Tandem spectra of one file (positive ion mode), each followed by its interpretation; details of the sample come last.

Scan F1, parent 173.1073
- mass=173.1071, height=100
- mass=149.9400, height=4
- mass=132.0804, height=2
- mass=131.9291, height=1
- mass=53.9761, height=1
The ion is C11H13N2+. A better scan would help confirm this. RT 9.5 min.

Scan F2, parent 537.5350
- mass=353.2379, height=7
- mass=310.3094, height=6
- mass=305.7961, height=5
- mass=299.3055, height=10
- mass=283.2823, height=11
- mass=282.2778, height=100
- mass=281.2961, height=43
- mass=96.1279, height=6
The ion is C34H69N2O2+. RT 9.7 min.

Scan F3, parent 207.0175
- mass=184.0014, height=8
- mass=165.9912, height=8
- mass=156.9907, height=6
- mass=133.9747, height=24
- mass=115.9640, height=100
Reads as inorganic or metal-containing ion. RT 9.6 min.

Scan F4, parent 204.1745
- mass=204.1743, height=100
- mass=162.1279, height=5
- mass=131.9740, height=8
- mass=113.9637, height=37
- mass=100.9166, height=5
Tentative composition C14H22N+. A better scan would help confirm this. RT 9.6 min.

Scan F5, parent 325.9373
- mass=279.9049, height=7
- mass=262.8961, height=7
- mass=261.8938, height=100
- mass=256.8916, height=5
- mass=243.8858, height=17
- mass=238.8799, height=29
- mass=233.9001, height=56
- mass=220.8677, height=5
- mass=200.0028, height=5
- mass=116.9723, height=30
Reads as inorganic or metal-containing ion. RT 9.7 min.

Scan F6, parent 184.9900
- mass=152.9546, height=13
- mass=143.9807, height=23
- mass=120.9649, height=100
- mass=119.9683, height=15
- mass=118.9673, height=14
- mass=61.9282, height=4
Reads as inorganic or metal-containing ion. RT 9.3 min.

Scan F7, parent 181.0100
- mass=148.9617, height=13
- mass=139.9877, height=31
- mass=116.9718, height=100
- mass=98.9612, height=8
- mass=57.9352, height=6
Reads as inorganic or metal-containing ion. RT 9.6 min.

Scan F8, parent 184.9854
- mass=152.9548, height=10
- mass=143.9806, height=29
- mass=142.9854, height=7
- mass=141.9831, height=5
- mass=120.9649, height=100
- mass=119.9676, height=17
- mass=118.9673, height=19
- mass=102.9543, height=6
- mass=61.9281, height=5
Reads as inorganic or metal-containing ion. RT 9.7 min.

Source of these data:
Species: Rattus
MS platform: Q Exactive
Preparation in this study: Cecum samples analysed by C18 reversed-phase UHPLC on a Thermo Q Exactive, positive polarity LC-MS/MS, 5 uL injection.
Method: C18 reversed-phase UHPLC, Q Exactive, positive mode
Material: cecum
Data set: SEED - Rat Cecum
